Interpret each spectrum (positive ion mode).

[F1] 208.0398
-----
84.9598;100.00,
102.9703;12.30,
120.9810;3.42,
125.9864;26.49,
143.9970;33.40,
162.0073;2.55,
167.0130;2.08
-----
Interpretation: Likely calcium adduct ion: CaC7H10N3O2+. Confidence 0.80. Retention 245 s.

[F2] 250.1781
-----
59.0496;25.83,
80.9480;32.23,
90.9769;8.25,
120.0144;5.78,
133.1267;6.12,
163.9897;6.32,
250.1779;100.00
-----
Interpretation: Ion formula C13H25NNaO2+; adduct and structure open. This ion alone may not settle the call. Retention 243 s.

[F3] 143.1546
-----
55.0547;2.40,
62.9295;2.20,
70.0129;3.18,
72.0811;22.86 "C4H10N+ (C4H9N lost)",
79.0181;7.15,
84.9598;73.63,
85.0761;10.07 "C4H9N2+ (C4H10 lost)",
86.0965;3.10,
88.0232;3.34,
98.0965;2.71,
100.1121;84.77 "C6H14N+ (C2H5N lost)",
101.0711;2.34,
101.1155;4.70,
102.9703;9.28,
103.9556;4.89,
113.1074;3.05,
114.1153;100.00,
115.1187;7.88,
120.9810;2.67,
121.9663;18.75,
126.1280;2.06,
143.1546;15.81 "C8H19N2+ (precursor)"
-----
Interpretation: C8H19N2+; most likely C8H18N2 as [M+H]+. No structure assigned. Confidence 0.75. Retention 245 s.

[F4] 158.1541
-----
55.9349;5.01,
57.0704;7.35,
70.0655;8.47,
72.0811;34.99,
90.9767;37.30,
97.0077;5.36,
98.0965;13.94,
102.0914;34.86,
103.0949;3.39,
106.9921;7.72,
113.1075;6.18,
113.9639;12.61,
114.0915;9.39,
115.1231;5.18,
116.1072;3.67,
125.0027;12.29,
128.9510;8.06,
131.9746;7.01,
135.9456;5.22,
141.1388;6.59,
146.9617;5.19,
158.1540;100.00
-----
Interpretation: C9H20NO+; most likely C9H19NO as [M+H]+. No structure assigned. Retention 244 s.

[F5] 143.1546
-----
56.9653;2.38,
70.0129;2.50,
72.0811;17.37 "C4H10N+ (C4H9N lost)",
79.0181;8.51,
84.9598;77.83,
85.0761;10.42 "C4H9N2+ (C4H10 lost)",
86.0965;2.10,
88.0232;2.75,
98.0965;2.32,
100.1121;78.32 "C6H14N+ (C2H5N lost)",
101.0709;2.57,
101.1155;4.61,
102.9703;14.45,
103.9557;2.84,
113.1075;2.84,
114.1153;100.00,
115.1186;5.94,
115.1230;2.44,
120.0237;2.99,
120.9810;2.09,
121.9663;10.92,
143.1546;13.27 "C8H19N2+ (precursor)"
-----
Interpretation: C8H19N2+; most likely C8H18N2 as [M+H]+. No structure assigned. Confidence 0.75. Retention 224 s.

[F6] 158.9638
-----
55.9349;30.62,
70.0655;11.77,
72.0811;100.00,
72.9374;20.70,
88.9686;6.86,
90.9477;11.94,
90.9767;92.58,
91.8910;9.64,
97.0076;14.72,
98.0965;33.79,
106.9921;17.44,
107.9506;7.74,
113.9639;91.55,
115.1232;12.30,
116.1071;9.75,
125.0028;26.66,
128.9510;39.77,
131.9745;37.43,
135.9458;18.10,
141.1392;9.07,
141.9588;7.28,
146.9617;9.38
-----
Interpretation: Reads as inorganic or metal-containing ion. This scan alone may not settle the call. Confidence 0.61. Retention 227 s.

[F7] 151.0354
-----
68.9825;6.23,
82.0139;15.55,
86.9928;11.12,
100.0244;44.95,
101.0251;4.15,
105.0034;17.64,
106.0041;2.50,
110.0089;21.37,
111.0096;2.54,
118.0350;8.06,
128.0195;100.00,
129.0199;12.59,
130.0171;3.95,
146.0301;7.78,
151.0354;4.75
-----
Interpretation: Likely magnesium adduct ion: MgC5H7N2O2+. Confidence 0.79. Retention 239 s.

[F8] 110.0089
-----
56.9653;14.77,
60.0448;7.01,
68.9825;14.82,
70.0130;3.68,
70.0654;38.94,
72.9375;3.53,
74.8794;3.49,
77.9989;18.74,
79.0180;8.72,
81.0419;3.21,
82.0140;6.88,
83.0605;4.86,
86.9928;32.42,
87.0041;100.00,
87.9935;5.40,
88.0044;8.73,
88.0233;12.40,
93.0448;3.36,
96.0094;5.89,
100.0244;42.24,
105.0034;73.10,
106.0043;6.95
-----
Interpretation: Likely magnesium adduct ion: MgC3H4NO2+. Confidence 0.78. Retention 227 s.

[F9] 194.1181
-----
58.0656;12.83 "C3H8N+ (C8H8O2 lost)",
89.0597;7.46,
93.0701;1.96 "C7H9+ (C4H7NO2 lost)",
107.0493;2.02 "C7H7O+ (C4H9NO lost)",
112.0062;2.26,
113.9638;2.73,
119.9510;2.46,
125.9645;3.27,
126.9722;2.01,
130.0172;16.28,
131.9512;3.55,
133.9205;2.06,
135.0443;42.09 "C8H7O2+ (C3H9N lost)",
135.1171;6.48 "C10H15+ (CHNO2 lost)",
136.0479;3.86,
138.0663;2.92,
149.0600;2.38 "C9H9O2+ (C2H7N lost)",
149.9616;4.34,
170.9734;2.26,
172.9777;5.14,
183.0307;1.99,
194.1180;100.00 "C11H16NO2+ (precursor)"
-----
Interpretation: Tentative composition C11H16NO2+. Confidence 0.62. Retention 234 s.
Structure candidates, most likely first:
(3-carboxyphenyl)methyl-trimethylazanium, C[N+](C)(C)Cc1cccc(C(=O)O)c1 as [M]+, p=34%
(4-carboxyphenyl)methyl-trimethylazanium, C[N+](C)(C)Cc1ccc(C(=O)O)cc1 as [M]+, p=12%
1,3-Benzodioxolylbutanamine, CCC(N)Cc1ccc2c(c1)OCO2 as [M+H]+, p=5%
something else, p=49%

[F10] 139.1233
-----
56.9652;10.75,
70.0654;5.90 "C4H8N+ (C4H7N lost)",
70.9421;1.85,
72.0810;1.67 "C4H10N+ (C4H5N lost)",
72.9373;3.10,
74.0967;18.65 "C4H12N+ (C4H3N lost)",
81.0337;2.70,
96.0808;1.90 "C6H10N+ (C2H5N lost)",
97.0649;1.48,
97.0761;6.46 "C5H9N2+ (C3H6 lost)",
97.9916;1.66,
98.0965;8.87 "C6H12N+ (C2H3N lost)",
111.0556;2.75,
111.0919;6.07 "C6H11N2+ (C2H4 lost)",
111.9685;4.35,
112.0993;2.63,
113.9639;9.44,
114.0892;1.21,
116.9722;4.07,
122.0963;1.28 "C8H12N+ (NH3 lost)",
131.9748;1.26,
139.1233;100.00 "C8H15N2+ (precursor)"
-----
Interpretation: Tentative composition C8H15N2+. This spectrum alone may not be enough to confirm it. Confidence 0.73. Retention 227 s.

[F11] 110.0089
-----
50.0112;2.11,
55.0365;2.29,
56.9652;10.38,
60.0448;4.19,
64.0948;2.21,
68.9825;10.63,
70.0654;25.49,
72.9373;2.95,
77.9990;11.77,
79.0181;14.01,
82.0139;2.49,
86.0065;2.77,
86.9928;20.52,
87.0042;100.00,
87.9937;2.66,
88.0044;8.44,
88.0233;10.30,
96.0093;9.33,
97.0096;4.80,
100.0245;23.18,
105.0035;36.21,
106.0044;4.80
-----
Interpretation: Likely magnesium adduct ion: MgC3H4NO2+. Confidence 0.94. Retention 238 s.

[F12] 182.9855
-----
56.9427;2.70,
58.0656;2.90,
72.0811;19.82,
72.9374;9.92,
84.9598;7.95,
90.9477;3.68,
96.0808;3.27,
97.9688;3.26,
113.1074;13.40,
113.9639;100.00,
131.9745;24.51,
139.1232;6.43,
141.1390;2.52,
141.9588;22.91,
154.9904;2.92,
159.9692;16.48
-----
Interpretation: Reads as inorganic or metal-containing ion. Confidence 0.80. Retention 232 s.

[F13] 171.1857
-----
72.0811;8.40 "C4H10N+ (C6H13N lost)",
86.0965;6.01 "C5H12N+ (C5H11N lost)",
88.9526;7.97,
89.0710;2.50,
100.1121;100.00 "C6H14N+ (C4H9N lost)",
101.1155;6.60,
113.1074;7.80 "C6H13N2+ (C4H10 lost)",
128.1435;3.88,
142.1467;33.11,
143.1500;4.03,
171.1857;10.21 "C10H23N2+ (precursor)"
-----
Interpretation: C10H23N2+; most likely C10H22N2 as [M+H]+. No structure assigned. Confidence 0.89. Retention 249 s.
Structure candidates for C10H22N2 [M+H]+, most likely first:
N,N,N',N'-tetraethylethene-1,2-diamine, CCN(C=CN(CC)CC)CC, p=17%
something else, p=83%

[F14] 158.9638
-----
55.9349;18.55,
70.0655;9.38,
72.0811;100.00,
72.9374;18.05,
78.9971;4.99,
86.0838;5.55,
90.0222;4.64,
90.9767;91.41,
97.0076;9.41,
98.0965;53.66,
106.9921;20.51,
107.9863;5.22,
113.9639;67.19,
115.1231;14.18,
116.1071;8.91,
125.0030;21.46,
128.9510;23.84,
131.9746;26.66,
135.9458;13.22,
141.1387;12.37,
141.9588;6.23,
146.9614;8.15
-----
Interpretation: Reads as inorganic or metal-containing ion. This scan alone may not settle the call. Confidence 0.73. Retention 241 s.

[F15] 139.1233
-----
56.9652;11.06,
70.0654;6.52 "C4H8N+ (C4H7N lost)",
70.9422;1.70,
72.9374;2.16,
74.0967;21.53 "C4H12N+ (C4H3N lost)",
75.1000;1.37,
81.0337;2.36,
81.0700;1.31 "C6H9+ (C2H6N2 lost)",
90.9476;1.62,
91.8924;1.96,
97.0761;8.00 "C5H9N2+ (C3H6 lost)",
98.0965;9.66 "C6H12N+ (C2H3N lost)",
111.0552;1.43,
111.0918;6.31 "C6H11N2+ (C2H4 lost)",
111.9685;3.75,
112.0994;1.67,
113.9639;8.25,
114.0893;1.58,
116.9721;6.21,
122.0966;1.62 "C8H12N+ (NH3 lost)",
125.1078;1.96 "C7H13N2+ (CH2 lost)",
139.1233;100.00 "C8H15N2+ (precursor)"
-----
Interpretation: Tentative composition C8H15N2+. This scan alone may not settle the call. Confidence 0.72. Retention 247 s.

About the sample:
Source: Homo sapiens
Acquired on: Q Exactive
Material: serum
Dataset: U19 T1000 Serum Untargeted Metabolomics
MassIVE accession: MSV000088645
